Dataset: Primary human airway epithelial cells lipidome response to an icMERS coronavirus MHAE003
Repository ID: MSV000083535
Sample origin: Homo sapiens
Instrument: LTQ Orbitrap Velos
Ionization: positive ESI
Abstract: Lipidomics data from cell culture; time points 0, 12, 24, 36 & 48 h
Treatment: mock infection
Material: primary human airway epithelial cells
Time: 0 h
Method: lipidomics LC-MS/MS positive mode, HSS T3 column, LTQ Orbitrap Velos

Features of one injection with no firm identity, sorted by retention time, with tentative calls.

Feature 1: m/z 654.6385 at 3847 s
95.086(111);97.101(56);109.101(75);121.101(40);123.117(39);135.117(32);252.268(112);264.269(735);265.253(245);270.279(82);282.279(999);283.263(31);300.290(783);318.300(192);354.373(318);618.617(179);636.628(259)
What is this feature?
Losses from the precursor: H2O to 636.628, 2 H2O to 618.617. Likely the lipid Cer 41:0;O3 (C41H83NO4, [M+H]+). (p = 0.77)

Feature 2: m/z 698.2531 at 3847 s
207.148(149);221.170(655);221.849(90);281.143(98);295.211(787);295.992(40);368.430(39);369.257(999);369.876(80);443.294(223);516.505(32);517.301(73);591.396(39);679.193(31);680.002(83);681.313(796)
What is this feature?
Reads as siloxane background ion. This scan alone may not settle the call. (p = 0.93)

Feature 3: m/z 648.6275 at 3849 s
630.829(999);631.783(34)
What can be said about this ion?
Ion formula C42H82NO3+; adduct and structure open. This scan alone may not settle the call. Much of the strong signal is not assigned to this ion.

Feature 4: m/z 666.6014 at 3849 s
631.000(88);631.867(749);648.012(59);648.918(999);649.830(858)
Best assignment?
Ion formula C41H80NO5+; adduct and structure open. This scan alone may not settle the call. Much of the strong signal is not assigned to this ion.

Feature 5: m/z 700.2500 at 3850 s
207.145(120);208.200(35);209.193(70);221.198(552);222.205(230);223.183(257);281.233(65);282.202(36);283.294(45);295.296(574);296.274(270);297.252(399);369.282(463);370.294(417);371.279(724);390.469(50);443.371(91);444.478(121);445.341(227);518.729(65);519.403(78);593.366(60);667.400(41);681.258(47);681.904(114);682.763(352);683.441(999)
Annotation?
Reads as siloxane background ion. This scan alone may not settle the call. (p = 0.93)

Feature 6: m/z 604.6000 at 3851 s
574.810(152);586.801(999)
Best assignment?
Ion formula C40H78NO2+; adduct and structure open. This scan alone may not settle the call. Much of the strong signal is not assigned to this ion.

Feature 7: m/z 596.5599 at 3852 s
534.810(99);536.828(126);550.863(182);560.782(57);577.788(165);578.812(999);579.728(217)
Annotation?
Ion formula probably C37H74NO4+.

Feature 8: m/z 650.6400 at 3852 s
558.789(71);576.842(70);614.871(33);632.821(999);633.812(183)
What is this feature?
Reads as inorganic or metal-containing ion. (p = 0.65)

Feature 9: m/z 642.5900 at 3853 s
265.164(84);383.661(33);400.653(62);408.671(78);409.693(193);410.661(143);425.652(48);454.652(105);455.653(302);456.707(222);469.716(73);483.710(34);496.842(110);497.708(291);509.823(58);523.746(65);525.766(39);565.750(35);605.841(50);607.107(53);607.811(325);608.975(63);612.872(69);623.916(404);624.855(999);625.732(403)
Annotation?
Reads as inorganic or metal-containing ion. (p = 0.65)

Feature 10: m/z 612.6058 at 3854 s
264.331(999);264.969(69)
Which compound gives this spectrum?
Ion formula C42H78NO+; adduct and structure open. Another ion of the same compound would help confirm this. Much of the strong signal is not assigned to this ion.

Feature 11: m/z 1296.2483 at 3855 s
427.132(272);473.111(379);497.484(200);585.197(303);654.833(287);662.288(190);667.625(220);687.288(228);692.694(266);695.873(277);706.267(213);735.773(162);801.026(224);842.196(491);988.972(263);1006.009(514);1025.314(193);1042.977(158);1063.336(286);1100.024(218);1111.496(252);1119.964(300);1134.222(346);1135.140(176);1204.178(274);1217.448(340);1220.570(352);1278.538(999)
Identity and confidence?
Ion formula probably C84H163N2O6+. Another ion of the same compound would help confirm this. Much of the strong signal is not assigned to this ion.

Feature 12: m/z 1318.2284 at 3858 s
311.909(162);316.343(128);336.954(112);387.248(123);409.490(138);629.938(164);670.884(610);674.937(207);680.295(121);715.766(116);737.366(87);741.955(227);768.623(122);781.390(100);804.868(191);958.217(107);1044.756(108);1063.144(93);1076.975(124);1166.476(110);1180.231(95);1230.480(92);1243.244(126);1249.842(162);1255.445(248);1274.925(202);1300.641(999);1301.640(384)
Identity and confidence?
Ion formula probably C84H162N2NaO6+. Another ion of the same compound would help confirm this. Much of the strong signal is not assigned to this ion.

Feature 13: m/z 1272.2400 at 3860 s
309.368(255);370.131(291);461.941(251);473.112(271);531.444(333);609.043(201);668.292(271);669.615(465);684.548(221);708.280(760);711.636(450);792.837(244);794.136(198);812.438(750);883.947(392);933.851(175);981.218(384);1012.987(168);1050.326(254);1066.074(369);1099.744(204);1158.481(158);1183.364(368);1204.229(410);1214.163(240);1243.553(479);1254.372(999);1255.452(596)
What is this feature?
Ion formula probably C82H163N2O6+. Another ion of the same compound would help confirm this. Much of the strong signal is not assigned to this ion.

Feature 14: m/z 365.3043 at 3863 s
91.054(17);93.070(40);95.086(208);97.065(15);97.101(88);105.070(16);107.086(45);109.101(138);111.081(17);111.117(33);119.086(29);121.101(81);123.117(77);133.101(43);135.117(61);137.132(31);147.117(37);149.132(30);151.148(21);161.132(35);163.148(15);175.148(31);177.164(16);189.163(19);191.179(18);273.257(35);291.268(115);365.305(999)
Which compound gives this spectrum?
Tentatively the lipid MG 20:2 (C23H42O4, [M+H-H2O]+). (p = 0.50)

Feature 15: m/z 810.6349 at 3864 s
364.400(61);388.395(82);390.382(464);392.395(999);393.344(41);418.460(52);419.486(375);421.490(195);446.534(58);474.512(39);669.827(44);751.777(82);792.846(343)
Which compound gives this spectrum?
Ion formula probably C47H89NO7P+. Much of the strong signal is not assigned to this ion.
